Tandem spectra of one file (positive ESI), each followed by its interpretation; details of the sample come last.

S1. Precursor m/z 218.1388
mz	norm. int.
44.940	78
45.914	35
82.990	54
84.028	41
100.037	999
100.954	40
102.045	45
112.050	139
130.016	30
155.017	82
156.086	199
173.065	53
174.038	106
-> Best ion formula, uncertain: C10H20NO4+. Some main peaks are unassigned, so the spectrum may be mixed. It comes off at 213 s.

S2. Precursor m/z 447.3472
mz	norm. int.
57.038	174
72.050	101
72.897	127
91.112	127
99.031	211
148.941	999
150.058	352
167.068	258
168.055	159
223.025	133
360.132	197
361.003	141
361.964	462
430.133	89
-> Best ion formula, uncertain: C28H47O4+. A better scan would help confirm this. Some main peaks are unassigned, so the spectrum may be mixed. It comes off at 214 s.

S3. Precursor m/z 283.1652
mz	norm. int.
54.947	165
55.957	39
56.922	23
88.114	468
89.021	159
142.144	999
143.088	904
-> Best ion formula, uncertain: C14H23N2O4+. A better scan would help confirm this. Some main peaks are unassigned, so the spectrum may be mixed. It comes off at 214 s.

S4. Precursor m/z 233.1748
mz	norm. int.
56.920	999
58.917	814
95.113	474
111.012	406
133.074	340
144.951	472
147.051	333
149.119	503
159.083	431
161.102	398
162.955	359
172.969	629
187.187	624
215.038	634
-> No confident formula. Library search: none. It comes off at 214 s.

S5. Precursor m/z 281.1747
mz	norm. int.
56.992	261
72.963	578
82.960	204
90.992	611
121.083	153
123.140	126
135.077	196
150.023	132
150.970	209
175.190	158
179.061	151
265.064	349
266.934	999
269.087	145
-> Best ion formula, uncertain: C16H25O4+. Some main peaks are unassigned, so the spectrum may be mixed. It comes off at 214 s.

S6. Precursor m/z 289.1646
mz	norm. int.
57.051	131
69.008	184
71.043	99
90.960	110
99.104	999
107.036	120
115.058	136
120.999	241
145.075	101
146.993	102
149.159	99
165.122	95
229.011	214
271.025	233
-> No confident formula. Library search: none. It comes off at 214 s.

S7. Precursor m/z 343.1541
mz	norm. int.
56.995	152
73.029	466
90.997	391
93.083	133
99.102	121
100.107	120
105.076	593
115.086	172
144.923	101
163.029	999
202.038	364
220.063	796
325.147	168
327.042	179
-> No confident formula. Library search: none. It comes off at 214 s.

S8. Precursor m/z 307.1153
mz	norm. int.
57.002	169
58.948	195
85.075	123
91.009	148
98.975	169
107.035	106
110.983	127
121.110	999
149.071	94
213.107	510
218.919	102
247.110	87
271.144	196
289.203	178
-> Best ion formula, uncertain: C14H20NaO6+. This ion alone may not settle the call. Some main peaks are unassigned, so the spectrum may be mixed. It comes off at 214 s.

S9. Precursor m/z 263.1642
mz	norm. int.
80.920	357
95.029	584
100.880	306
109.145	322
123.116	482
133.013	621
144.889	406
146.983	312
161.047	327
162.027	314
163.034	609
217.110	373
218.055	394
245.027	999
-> Best ion formula, uncertain: C16H23O3+. A better scan would help confirm this. Some main peaks are unassigned, so the spectrum may be mixed. It comes off at 214 s.

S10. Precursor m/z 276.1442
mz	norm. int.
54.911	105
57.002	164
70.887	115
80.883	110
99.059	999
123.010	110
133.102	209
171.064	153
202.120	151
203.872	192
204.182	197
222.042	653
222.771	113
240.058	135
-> No confident formula. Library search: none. It comes off at 214 s.

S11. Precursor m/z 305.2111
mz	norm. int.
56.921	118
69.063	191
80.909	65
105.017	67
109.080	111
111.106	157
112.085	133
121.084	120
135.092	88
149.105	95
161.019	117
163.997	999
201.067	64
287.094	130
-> Best ion formula, uncertain: C19H29O3+. A better scan would help confirm this. Some main peaks are unassigned, so the spectrum may be mixed. It comes off at 214 s.

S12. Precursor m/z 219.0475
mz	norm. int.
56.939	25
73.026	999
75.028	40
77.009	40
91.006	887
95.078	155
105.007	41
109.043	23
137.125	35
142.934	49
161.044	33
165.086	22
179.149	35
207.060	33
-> Best ion formula, uncertain: C12H11O2S+. This ion alone may not settle the call. Some main peaks are unassigned, so the spectrum may be mixed. It comes off at 214 s.

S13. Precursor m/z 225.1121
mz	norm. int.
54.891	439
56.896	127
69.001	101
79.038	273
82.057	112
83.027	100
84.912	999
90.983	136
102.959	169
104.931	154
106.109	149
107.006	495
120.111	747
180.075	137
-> The ion is C12H17O4+. A better scan would help confirm this. Some main peaks are unassigned, so the spectrum may be mixed. It comes off at 214 s.

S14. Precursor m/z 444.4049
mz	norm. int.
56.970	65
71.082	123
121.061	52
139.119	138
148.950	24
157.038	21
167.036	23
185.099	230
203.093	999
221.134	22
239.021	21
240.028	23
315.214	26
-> Best ion formula, uncertain: C26H54NO4+. It comes off at 215 s.

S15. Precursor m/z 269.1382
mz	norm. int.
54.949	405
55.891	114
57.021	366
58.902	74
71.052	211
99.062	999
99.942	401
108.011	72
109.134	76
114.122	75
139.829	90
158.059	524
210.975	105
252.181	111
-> Best ion formula, uncertain: C14H21O5+. This ion alone may not settle the call. Some main peaks are unassigned, so the spectrum may be mixed. It comes off at 215 s.

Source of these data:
Sample origin: Homo sapiens
Acquired on: Orbitrap Eclipse
Preparation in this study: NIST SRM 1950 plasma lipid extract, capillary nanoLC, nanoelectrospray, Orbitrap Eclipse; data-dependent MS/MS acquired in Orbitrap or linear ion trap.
Method: MS/MS in quadrupole linear ion trap
Material: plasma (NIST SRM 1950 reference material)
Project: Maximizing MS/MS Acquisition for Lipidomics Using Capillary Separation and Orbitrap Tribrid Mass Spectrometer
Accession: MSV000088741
